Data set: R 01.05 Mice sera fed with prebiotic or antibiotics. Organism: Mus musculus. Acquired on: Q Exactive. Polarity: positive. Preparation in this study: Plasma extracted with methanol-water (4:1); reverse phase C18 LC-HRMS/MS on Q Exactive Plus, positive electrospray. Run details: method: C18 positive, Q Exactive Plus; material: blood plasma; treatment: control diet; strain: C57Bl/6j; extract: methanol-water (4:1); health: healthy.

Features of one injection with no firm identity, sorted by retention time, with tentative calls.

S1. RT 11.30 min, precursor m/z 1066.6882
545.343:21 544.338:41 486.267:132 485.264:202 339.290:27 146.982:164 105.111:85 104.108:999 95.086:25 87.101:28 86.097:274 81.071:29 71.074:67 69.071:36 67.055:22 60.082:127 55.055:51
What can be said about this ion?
Composition C52H104N2NaO14P2+; not identified further. What was isolated is the M+1 isotope of that ion.

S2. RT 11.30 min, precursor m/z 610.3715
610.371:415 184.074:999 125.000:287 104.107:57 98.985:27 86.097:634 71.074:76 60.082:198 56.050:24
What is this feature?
A weak lead: PC 21:1;O2, C29H56NO10P, [M+H]+.
Assigned peaks: m/z 60.082 C3H10N+; m/z 86.097 C5H12N+; m/z 104.107 C5H14NO+; m/z 125.000 C2H6O4P+; m/z 184.074 C5H15NO4P+; m/z 610.371 C29H57NO10P+ precursor

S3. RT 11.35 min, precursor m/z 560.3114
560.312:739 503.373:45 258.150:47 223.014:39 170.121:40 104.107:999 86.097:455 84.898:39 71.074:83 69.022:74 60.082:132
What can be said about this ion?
Probably LPC 18:1, C26H52NO7P, as [M+K]+.
Assigned peaks: m/z 60.082 C3H10N+; m/z 86.097 C5H12N+; m/z 104.107 C5H14NO+; m/z 258.150 C16H20NO2+; m/z 560.312 C26H52KNO7P+ precursor

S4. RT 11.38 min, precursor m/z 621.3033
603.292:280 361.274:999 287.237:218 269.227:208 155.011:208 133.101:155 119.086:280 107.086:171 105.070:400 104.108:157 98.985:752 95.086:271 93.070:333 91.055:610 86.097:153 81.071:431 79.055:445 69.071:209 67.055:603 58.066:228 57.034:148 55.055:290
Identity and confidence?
Formula: undetermined. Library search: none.

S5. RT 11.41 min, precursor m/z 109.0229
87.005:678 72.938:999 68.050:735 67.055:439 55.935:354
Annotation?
Reads as inorganic or metal-containing ion. A better scan would help confirm this.

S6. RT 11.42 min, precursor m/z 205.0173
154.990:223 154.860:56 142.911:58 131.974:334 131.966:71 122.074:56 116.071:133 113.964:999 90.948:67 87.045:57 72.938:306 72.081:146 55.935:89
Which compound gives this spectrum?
Reads as inorganic or metal-containing ion.

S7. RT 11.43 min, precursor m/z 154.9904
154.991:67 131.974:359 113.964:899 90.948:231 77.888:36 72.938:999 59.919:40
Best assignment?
Reads as inorganic or metal-containing ion.

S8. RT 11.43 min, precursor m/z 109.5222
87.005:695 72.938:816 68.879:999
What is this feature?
Reads as inorganic or metal-containing ion.
